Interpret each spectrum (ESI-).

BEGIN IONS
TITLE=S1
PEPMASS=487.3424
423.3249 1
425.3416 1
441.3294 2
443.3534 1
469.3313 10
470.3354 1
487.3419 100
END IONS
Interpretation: Ion formula C30H47O5-; adduct and structure open. CE 27.5.

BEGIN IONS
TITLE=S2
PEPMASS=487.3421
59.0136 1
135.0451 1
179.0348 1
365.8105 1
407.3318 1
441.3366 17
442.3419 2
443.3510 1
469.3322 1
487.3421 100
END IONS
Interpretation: Ion formula C30H47O5-; adduct and structure open. CE 27.5.

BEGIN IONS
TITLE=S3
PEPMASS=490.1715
59.0137 100 C2H3O2-
71.0138 6 C3H3O2-
88.0403 9 C3H6NO2-
89.0245 5 C3H5O3-
101.0244 4 C4H5O3-
137.0609 3
138.0560 10 C7H8NO2-
164.0713 6 C9H10NO2-
178.0872 4
179.0712 17 C10H11O3-
204.1026 10 C12H14NO2-
236.0926 6 C12H14NO4-
266.1028 6
490.1753 5 C24H28NO10- precursor
END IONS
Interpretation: Ion formula probably C24H28NO10-. CE 27.5.

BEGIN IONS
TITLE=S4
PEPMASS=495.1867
59.0137 36 C2H3O2-
71.0137 25 C3H3O2-
89.0243 24 C3H5O3-
101.0244 17 C4H5O3-
113.0244 10 C5H5O3-
119.0349 10 C4H7O4-
123.0451 22 C7H7O2-
135.0451 58 C8H7O2-
153.0555 21 C8H9O3-
297.0977 9
315.1082 100
316.1116 6
451.1968 10
495.1863 35 C24H31O11- precursor
END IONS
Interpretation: C24H31O11-; most likely C24H32O11 as [M-H]-. No structure assigned. Class: Saccharolipids. CE 27.5.

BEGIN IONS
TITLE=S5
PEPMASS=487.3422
57.0344 1 C3H5O-
59.0136 1 C2H3O2-
71.0138 1 C3H3O2-
97.0657 1 C6H9O-
135.0450 1 C8H7O2-
179.0349 1 C9H7O4-
425.3065 1 C28H41O3- (C2H6O2 lost)
439.3231 1 C29H43O3- (CH4O2 lost)
443.3156 1
455.3154 2
467.3175 1
487.3428 100 C30H47O5- precursor
END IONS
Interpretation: Ion formula C30H47O5-; adduct and structure open. CE 27.5.

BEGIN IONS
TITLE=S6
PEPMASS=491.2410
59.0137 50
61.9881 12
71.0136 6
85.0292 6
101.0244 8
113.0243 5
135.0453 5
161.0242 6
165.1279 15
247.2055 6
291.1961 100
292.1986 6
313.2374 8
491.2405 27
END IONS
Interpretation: Small ions: 113.0243 C5H5O3-, 101.0244 C4H5O3-, 85.0292 C4H5O2-, 71.0136 C3H3O2-, 59.0137 C2H3O2-. CE 27.5.

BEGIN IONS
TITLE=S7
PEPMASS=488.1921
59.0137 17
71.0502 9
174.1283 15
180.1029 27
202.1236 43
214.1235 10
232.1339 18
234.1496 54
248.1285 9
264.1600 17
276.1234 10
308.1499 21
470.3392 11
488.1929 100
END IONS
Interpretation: Small ions: 71.0502 C4H7O-, 59.0137 C2H3O2-. CE 27.5.

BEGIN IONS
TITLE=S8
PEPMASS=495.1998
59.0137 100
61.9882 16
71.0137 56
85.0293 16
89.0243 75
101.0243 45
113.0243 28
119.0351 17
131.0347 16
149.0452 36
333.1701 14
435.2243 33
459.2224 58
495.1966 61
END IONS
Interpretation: Small ions: 119.0351 C4H7O4-, 113.0243 C5H5O3-, 101.0243 C4H5O3-, 89.0243 C3H5O3-, 85.0293 C4H5O2-, 71.0137 C3H3O2-, 59.0137 C2H3O2-. CE 27.5.

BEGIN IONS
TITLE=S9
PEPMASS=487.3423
59.9851 17
60.9930 11 CHO3-
407.3316 81 C29H43O- (CH4O4 lost)
408.3359 9
409.3485 28 C29H45O- (CH2O4 lost)
423.3269 20 C29H43O2- (CH2O2 + H2O lost)
425.3434 19 C29H45O2- (CH2O3 lost)
427.3579 15
453.3366 33
455.3157 8
467.3156 14
469.3316 100
470.3361 15
487.3430 96 C30H47O5- precursor
END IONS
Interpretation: Ion formula C30H47O5-; adduct and structure open. CE 27.5.

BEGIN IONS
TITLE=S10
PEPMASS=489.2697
59.0138 24 C2H3O2-
71.0137 55 C3H3O2-
73.0294 20 C3H5O2-
83.0138 11 C4H3O2-
85.0294 29 C4H5O2-
89.0244 9 C3H5O3-
99.0087 9 C4H3O3-
101.0243 49 C4H5O3-
113.0244 22 C5H5O3-
159.0297 4 C6H7O5-
161.0454 27 C6H9O5-
357.2276 100
358.2311 8
489.2697 25 C24H41O10- precursor
END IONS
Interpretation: C24H41O10-; most likely C24H42O10 as [M-H]-. No structure assigned. CE 27.5.

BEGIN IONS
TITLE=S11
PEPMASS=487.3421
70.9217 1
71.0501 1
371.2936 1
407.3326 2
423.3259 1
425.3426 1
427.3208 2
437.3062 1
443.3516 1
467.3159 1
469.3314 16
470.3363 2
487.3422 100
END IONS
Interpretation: Ion formula C30H47O5-; adduct and structure open. CE 27.5.

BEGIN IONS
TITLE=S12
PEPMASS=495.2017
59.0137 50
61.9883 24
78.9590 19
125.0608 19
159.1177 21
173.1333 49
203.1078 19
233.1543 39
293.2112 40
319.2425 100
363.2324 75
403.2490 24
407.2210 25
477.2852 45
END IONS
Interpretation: Small ions: 125.0608 C7H9O2-, 59.0137 C2H3O2-. CE 27.5.

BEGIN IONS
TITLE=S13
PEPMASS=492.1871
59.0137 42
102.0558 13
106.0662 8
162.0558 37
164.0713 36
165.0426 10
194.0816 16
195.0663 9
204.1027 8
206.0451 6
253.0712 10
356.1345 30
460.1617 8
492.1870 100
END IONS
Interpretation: Losses from the precursor: CH4O to 460.1617. Small ions: 165.0426 C6H5N4O2-, 106.0662 C7H8N-, 102.0558 C4H8NO2-, 59.0137 C2H3O2-. CE 27.5.

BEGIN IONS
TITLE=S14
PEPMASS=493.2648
59.0137 100 C2H3O2-
71.0137 54 C3H3O2-
89.0243 64 C3H5O3-
101.0244 33 C4H5O3-
113.0244 25 C5H5O3-
119.0349 29 C4H7O4-
123.0451 14 C7H7O2-
135.0451 24 C8H7O2-
151.0762 31 C9H11O2-
179.0560 21 C6H11O6-
195.0659 17 C10H11O4-
309.0821 40
315.1082 22
433.2434 24
END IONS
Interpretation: C23H41O11-; most likely C21H38O9 as [M+CH3COO]-. No structure assigned. CE 27.5.

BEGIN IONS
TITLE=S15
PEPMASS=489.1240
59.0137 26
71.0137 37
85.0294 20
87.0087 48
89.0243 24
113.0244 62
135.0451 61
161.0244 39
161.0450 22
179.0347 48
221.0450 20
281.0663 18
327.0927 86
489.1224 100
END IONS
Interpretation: Small ions: 113.0244 C5H5O3-, 89.0243 C3H5O3-, 87.0087 C3H3O3-, 85.0294 C4H5O2-, 71.0137 C3H3O2-, 59.0137 C2H3O2-. CE 27.5.

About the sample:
Source given for the study: Osmanthus fragrans
MS platform: Q Exactive
Study: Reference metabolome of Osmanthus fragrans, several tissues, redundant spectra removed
